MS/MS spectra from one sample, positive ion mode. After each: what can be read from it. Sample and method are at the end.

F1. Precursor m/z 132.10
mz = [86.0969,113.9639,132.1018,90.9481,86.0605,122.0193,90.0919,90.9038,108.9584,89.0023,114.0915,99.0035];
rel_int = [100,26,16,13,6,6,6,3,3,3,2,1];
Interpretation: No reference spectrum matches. No formula scored well. Low-mass fragments fit 90.0919 C4H12NO+, 86.0605 C4H8NO+. RT = 1.0 min

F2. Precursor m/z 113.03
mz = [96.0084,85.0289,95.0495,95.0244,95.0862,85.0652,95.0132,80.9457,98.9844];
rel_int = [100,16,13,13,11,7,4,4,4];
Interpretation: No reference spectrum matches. No formula scored well. RT = 1.0 min

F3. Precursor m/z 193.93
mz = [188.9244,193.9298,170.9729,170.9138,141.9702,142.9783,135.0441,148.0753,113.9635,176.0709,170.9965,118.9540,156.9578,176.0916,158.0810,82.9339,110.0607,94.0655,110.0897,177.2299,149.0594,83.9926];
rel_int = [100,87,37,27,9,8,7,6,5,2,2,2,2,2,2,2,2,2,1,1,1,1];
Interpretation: Likely inorganic or metal-containing ion. Estimated probability 0.80. RT = 1.1 min

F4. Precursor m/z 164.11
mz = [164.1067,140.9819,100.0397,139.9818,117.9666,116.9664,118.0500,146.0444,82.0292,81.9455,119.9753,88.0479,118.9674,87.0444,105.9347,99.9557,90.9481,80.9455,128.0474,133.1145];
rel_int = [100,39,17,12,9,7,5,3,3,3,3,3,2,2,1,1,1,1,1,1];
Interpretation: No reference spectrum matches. No formula scored well. RT = 1.2 min

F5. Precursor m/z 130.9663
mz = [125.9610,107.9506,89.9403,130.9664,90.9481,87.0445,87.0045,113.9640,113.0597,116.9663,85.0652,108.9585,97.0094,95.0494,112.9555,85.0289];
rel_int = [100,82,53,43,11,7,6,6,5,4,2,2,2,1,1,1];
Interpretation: Likely inorganic or metal-containing ion. Estimated probability 0.80. RT = 1.3 min

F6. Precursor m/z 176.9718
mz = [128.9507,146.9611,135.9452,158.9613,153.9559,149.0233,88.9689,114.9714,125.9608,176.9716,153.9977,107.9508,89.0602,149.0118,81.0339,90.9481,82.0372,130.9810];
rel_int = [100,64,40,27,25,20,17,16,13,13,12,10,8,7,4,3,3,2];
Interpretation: Likely inorganic or metal-containing ion. Estimated probability 0.80. RT = 1.4 min

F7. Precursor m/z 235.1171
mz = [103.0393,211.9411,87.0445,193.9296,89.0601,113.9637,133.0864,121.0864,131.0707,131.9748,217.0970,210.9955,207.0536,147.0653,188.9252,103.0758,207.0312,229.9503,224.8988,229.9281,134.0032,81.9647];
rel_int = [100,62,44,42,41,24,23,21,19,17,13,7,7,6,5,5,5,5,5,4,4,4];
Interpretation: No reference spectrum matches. No formula scored well. Low-mass fragments fit 147.0653 C6H11O4+, 131.0707 C6H11O3+, 121.0864 C5H13O3+, 103.0758 C5H11O2+, 103.0393 C4H7O3+, 89.0601 C4H9O2+, 87.0445 C4H7O2+. Possible markers: 89.0601 (polyethylene glycol unit). RT = 1.4 min

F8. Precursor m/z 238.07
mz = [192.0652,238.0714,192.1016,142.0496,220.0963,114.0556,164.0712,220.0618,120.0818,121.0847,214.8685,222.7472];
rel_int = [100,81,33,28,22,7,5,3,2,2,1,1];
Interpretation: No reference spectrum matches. No formula scored well. Low-mass fragments fit 142.0496 C6H8NO3+, 114.0556 C5H8NO2+. RT = 1.4 min

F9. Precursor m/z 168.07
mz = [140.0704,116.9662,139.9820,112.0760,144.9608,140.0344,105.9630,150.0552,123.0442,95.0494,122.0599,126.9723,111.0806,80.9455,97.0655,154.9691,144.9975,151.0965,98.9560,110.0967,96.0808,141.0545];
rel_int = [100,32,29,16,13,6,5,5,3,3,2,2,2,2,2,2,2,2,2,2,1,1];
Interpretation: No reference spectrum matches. No formula scored well. RT = 1.5 min

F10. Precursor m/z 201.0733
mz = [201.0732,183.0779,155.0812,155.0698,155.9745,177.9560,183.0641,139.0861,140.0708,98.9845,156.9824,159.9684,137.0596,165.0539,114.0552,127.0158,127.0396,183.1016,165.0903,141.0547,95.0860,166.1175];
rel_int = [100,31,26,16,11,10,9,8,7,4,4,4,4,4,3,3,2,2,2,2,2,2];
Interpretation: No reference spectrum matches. No formula scored well. Low-mass fragments fit 155.0812 C7H11N2O2+, 127.0396 C6H7O3+. RT = 1.5 min

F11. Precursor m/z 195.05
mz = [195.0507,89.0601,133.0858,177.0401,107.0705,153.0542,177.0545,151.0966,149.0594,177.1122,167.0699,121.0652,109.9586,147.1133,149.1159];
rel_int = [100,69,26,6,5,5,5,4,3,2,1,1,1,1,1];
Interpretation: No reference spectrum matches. No formula scored well. Low-mass fragments fit 107.0705 C4H11O3+, 89.0601 C4H9O2+. Possible markers: 89.0601 (polyethylene glycol unit). RT = 1.6 min

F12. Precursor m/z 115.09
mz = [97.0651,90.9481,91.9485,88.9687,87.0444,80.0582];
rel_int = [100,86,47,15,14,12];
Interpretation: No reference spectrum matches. No formula scored well. RT = 1.9 min

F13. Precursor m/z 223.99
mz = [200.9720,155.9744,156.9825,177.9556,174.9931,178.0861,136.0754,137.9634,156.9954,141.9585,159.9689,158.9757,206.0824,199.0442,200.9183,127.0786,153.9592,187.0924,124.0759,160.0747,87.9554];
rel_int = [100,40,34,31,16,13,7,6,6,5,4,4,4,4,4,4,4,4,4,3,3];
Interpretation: Likely inorganic or metal-containing ion. Estimated probability 0.80. RT = 2.0 min

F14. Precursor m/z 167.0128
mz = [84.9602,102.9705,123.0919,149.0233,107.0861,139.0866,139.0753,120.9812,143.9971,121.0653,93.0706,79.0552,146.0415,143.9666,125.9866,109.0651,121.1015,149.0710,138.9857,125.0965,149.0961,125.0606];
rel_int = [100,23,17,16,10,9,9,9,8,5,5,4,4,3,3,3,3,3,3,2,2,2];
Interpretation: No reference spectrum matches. No formula scored well. RT = 2.2 min

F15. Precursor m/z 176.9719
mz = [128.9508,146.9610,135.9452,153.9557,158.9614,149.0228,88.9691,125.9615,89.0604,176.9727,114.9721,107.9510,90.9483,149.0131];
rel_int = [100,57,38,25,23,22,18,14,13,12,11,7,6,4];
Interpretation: Likely inorganic or metal-containing ion. Estimated probability 0.80. RT = 2.3 min

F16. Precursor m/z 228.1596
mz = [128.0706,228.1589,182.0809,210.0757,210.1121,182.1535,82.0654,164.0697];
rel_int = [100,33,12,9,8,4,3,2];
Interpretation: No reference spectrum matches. No formula scored well. Low-mass fragments fit 128.0706 C6H10NO2+. RT = 2.3 min

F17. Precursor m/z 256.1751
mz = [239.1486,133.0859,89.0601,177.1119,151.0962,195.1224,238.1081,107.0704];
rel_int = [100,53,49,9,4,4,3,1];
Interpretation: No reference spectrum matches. No formula scored well. RT = 2.3 min

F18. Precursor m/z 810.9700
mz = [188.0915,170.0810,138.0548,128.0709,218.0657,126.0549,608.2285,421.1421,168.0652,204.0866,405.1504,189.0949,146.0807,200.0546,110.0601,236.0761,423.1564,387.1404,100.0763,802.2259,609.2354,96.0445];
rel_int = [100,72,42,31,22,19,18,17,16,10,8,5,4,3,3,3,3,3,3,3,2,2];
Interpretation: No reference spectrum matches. No formula scored well. Low-mass fragments fit 170.0810 C8H12NO3+, 138.0548 C7H8NO2+, 128.0709 C6H10NO2+, 126.0549 C6H8NO2+. RT = 2.5 min

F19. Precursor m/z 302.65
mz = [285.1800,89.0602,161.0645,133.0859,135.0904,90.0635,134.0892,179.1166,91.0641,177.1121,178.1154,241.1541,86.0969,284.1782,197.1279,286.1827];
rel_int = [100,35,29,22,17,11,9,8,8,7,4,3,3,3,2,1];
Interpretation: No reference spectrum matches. No formula scored well. Low-mass fragments fit 89.0602 C4H9O2+. Possible markers: 89.0602 (polyethylene glycol unit). RT = 2.6 min

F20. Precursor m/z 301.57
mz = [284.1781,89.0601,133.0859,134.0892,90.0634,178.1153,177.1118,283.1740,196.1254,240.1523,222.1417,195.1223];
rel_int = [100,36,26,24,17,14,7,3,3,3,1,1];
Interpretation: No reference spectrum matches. No formula scored well. Low-mass fragments fit 89.0601 C4H9O2+. Possible markers: 89.0601 (polyethylene glycol unit). RT = 2.6 min

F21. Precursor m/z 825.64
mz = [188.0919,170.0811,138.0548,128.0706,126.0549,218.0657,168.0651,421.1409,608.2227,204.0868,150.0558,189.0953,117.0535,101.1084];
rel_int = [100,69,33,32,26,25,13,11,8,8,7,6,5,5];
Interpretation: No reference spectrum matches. No formula scored well. Low-mass fragments fit 170.0811 C8H12NO3+, 138.0548 C7H8NO2+, 128.0706 C6H10NO2+, 126.0549 C6H8NO2+. RT = 2.6 min

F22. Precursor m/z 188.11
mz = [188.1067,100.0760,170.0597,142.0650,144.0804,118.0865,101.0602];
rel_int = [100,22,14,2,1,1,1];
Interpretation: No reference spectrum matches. No formula scored well. Low-mass fragments fit 100.0760 C5H10NO+. RT = 2.7 min

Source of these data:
Species: Homo sapiens
Instrument: Q Exactive
Sample metadata: material: feces; method: Q Exactive
Data set: AMG SeedGrant
Keywords: fecal, American gut, uk gut
Accession: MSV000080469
